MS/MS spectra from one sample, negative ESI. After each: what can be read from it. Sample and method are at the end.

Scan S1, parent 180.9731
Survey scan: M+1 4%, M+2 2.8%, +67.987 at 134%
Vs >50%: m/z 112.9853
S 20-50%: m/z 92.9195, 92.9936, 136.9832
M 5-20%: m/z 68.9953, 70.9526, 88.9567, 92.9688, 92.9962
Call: Losses from the precursor: CO2 to 136.9832. [M-H+HCOONa]- of C2HF3O2, probably Trifluoroacetic acid, O=C(O)C(F)(F)F. This ion alone may not settle the call. Elutes at 7.7 min. Collision energy 35.

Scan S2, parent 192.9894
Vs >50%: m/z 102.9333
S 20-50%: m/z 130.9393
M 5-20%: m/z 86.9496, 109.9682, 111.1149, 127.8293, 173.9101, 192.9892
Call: Reads as inorganic or metal-containing ion. The spectrum may be mixed. Elutes at 7.7 min. Collision energy 35.

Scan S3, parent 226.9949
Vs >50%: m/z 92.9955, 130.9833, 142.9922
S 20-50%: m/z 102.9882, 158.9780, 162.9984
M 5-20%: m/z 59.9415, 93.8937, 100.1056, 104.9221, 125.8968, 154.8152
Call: Tentative composition C5H2F7O2-. This spectrum alone may not be enough to confirm it. Much of the strong signal is not assigned to this ion. The spectrum may be mixed. Elutes at 7.7 min. Collision energy 35.

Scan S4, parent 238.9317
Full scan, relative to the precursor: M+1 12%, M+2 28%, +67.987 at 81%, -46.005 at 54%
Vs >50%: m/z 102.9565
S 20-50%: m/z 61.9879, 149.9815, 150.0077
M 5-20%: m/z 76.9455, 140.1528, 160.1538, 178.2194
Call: Reads as inorganic or metal-containing ion. This scan alone may not settle the call. Elutes at 7.8 min. Collision energy 35.

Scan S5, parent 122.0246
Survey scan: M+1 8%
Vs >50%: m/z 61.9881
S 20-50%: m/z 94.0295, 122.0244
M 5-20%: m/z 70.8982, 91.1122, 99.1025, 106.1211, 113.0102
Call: Losses from the precursor: CO to 94.0295. Tentative composition C6H4NO2-. This scan alone may not settle the call. Much of the strong signal is not assigned to this ion. Elutes at 7.8 min. Collision energy 35.

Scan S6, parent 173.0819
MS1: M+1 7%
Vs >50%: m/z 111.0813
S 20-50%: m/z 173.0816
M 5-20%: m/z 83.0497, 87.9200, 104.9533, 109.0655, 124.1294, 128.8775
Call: Peaks explained: 111.0813 C7H11O-, 109.0655 C7H9O-, 83.0497 C5H7O-. [M-H]- of C8H14O4, probably Suberic acid, O=C(O)CCCCCCC(=O)O. Class: Fatty Acyls. Elutes at 7.8 min. Collision energy 35.
Chance of each structure for C8H14O4 [M-H]-: Suberic acid, O=C(O)CCCCCCC(=O)O: 74% | none of these: 26%

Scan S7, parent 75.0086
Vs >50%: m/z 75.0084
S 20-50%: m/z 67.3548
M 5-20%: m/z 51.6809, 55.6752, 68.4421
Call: Ion formula C2H3O3-; adduct and structure open. Possibly formed in the source. Elutes at 7.8 min. Collision energy 35.

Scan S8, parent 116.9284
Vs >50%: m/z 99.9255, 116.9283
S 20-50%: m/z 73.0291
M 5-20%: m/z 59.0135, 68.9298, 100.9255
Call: Reads as inorganic or metal-containing ion. This scan alone may not settle the call. Elutes at 7.8 min. Collision energy 35.

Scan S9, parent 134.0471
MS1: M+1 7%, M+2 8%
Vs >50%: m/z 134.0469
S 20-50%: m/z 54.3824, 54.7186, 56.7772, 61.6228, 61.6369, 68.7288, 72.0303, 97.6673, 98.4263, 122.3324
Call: Tentative composition C5H4N5-. This scan alone may not settle the call. Much of the strong signal is not assigned to this ion. Elutes at 7.8 min. Collision energy 35.

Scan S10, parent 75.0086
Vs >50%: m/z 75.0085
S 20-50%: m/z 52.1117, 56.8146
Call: Tentative composition C2H3O3-. Possibly formed in the source. Elutes at 7.9 min. Collision energy 35.

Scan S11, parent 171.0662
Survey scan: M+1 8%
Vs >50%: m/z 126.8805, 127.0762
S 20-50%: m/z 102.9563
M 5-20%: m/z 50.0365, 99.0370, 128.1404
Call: Losses from the precursor: CO2 to 127.0762. Ion formula C8H11O4-; adduct and structure open. This scan alone may not settle the call. Much of the strong signal is not assigned to this ion. Elutes at 7.9 min. Collision energy 35.

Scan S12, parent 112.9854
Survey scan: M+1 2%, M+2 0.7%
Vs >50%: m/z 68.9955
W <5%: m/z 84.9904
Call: Losses from the precursor: CO2 to 68.9955. [M-H]- of C2HF3O2, probably Trifluoroacetic acid, O=C(O)C(F)(F)F. Elutes at 7.9 min. Collision energy 35.
Chance of each structure for C2HF3O2 [M-H]-: Trifluoroacetic acid, O=C(O)C(F)(F)F: 81% | none of these: 19%

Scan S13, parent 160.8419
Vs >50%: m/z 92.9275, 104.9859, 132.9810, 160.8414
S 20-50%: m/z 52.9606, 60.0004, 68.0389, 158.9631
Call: Reads as inorganic or metal-containing ion. This scan alone may not settle the call. Elutes at 8.0 min. Collision energy 35.

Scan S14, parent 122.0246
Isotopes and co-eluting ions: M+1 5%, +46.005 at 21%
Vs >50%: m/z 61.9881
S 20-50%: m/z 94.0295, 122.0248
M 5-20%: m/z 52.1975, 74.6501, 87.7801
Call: Losses from the precursor: CO to 94.0295. Tentative composition C6H4NO2-. Much of the strong signal is not assigned to this ion. Elutes at 8.0 min. Collision energy 35.

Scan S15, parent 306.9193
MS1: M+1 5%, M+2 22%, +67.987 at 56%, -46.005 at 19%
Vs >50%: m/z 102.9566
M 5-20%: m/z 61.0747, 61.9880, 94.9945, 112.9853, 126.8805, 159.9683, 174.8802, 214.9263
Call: Reads as inorganic or metal-containing ion. Elutes at 8.0 min. Collision energy 35.

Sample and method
Source: Vibrio cholerae
Instrument: Thermo Fusion Orbitrap
Material: bacterial cells
Method: rp neg
Strain: N16961 background
Study: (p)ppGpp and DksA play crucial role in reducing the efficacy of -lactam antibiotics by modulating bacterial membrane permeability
